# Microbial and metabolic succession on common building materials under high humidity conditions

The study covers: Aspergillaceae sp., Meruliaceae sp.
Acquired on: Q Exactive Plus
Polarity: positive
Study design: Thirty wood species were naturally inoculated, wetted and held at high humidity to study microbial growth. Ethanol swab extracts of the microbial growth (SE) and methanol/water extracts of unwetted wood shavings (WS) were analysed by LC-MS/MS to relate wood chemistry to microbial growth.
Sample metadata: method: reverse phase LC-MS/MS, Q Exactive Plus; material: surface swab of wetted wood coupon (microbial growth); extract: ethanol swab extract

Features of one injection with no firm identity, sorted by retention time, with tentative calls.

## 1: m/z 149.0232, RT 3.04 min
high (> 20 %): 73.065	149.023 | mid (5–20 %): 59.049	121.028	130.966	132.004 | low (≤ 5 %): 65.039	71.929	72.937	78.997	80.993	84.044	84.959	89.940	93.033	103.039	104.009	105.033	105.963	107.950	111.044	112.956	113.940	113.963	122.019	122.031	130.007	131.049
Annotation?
Ion formula probably C8H5O3+. This spectrum alone may not be enough to confirm it.

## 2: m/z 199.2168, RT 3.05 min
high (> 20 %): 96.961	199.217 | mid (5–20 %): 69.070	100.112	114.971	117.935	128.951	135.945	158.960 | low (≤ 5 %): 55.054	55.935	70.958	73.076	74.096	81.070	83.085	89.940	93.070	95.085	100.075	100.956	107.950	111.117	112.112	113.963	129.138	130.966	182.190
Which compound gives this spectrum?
Ion C12H27N2+, likely [M+H]+ of C12H26N2; structure open.

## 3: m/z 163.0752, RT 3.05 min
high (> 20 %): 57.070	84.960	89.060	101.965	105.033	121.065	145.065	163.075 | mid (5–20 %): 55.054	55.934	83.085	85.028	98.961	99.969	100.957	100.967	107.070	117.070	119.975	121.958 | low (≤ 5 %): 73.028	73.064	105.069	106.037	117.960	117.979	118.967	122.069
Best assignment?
Ion C10H11O2+, likely [M+H]+ of C10H10O2; structure open.

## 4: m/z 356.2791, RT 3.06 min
high (> 20 %): 161.096 [C11H13O+ loss of C9H25NO3]	176.119 [C12H16O+•]	177.091 [C11H13O2+ loss of C9H25NO2]	249.184 | mid (5–20 %): 118.077 [C9H10+•] | low (≤ 5 %): 72.079	135.080 [C9H11O+]	160.125	167.951	175.112	306.708	326.401
What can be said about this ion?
[M+NH4]+ of C20H34O4; best candidate, uncertain: 1,4-bis(2-tert-butylperoxypropan-2-yl)benzene, CC(C)(C)OOC(C)(C)c1ccc(C(C)(C)OOC(C)(C)C)cc1. (p = 0.57).
Chance of each structure for C20H34O4 [M+NH4]+: 1,4-bis(2-tert-butylperoxypropan-2-yl)benzene, CC(C)(C)OOC(C)(C)c1ccc(C(C)(C)OOC(C)(C)C)cc1: 0.57 | none of these: 0.43

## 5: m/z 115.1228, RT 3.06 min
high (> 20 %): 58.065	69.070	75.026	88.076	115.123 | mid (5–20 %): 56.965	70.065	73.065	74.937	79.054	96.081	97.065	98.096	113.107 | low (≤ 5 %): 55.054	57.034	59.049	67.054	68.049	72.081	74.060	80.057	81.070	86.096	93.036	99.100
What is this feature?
The ion is C6H15N2+.

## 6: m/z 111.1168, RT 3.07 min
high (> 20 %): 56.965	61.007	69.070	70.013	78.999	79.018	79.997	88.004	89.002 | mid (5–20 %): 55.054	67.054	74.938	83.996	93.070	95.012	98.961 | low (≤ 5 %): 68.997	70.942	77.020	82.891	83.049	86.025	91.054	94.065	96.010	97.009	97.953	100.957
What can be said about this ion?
Ion formula probably C8H15+. May be an in-source fragment. Some main peaks are unassigned, so the spectrum may be mixed.

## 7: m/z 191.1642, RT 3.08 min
high (> 20 %): 59.049 [C3H7O+ loss of C7H16O2]	105.963	149.952 | mid (5–20 %): 57.070 [C4H9+ loss of C6H14O3]	101.059 [C5H9O2+ loss of C5H14O]	125.964 | low (≤ 5 %): 57.033	60.053	73.065	113.940	119.050	126.972	131.950	145.101	149.023	150.026	154.967	173.096	174.055
Which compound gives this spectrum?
Ion C10H23O3+, likely [M+H]+ of C10H22O3; structure open. Class: Organooxygen compounds. (p = 0.81).
Chance of each structure for C10H22O3 [M+H]+: 1-(1-butoxypropan-2-yloxy)propan-2-ol, CCCCOCC(C)OCC(C)O: 0.18 | 2-(2-butoxypropoxy)propan-1-ol, CCCCOC(C)COC(C)CO: 0.05 | none of these: 0.77

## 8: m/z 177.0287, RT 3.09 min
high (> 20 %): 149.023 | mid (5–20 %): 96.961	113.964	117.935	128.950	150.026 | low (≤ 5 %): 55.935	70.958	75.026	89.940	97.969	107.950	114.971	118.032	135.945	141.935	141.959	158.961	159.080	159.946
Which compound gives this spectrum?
Ion formula probably C4H11NaO4P+. Another ion of the same compound would help confirm this. Some main peaks are unassigned, so the spectrum may be mixed.
